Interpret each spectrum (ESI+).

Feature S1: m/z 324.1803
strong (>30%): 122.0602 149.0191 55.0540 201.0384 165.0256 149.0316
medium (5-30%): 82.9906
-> Best ion formula, uncertain: C15H27NNaO5+. This ion alone may not settle the call. Eluted at 17.5 min.

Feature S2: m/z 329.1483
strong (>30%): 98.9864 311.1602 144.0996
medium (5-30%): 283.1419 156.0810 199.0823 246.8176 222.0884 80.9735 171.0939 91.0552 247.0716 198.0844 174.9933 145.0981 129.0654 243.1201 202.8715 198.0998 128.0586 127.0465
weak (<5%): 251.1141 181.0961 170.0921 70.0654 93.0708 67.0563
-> Best ion formula, uncertain: C18H26KO3+. This ion alone may not settle the call. Some main peaks are unassigned, so the spectrum may be mixed. Eluted at 17.5 min.

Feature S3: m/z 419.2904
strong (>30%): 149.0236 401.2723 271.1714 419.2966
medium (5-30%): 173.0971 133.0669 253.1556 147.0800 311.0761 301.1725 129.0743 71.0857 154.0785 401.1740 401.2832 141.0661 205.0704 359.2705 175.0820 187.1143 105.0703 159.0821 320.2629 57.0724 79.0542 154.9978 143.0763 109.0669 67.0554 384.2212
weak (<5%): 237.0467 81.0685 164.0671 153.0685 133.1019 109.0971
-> C24H39N2O4+; most likely C24H38N2O4 as [M+H]+. No structure assigned. Confidence 0.77. Eluted at 17.5 min.
Fragment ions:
- m/z 67.0554 C5H7+
- m/z 71.0857 C5H11+
- m/z 79.0542 C6H7+
- m/z 105.0703 C8H9+
- m/z 141.0661 C6H9N2O2+
- m/z 147.0800 C10H11O+
- m/z 149.0236 C8H5O3+
- m/z 154.0785 C12H10+•
- m/z 173.0971 C12H13O+
- m/z 253.1556 C13H21N2O3+
- m/z 271.1714 C18H23O2+
- m/z 359.2705 C22H35N2O2+ loss of C2H4O2

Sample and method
Source given for the study: vinegar
Acquired on: Agilent 5977B,  TripleTOF5600
Material: commercial vinegar
Study: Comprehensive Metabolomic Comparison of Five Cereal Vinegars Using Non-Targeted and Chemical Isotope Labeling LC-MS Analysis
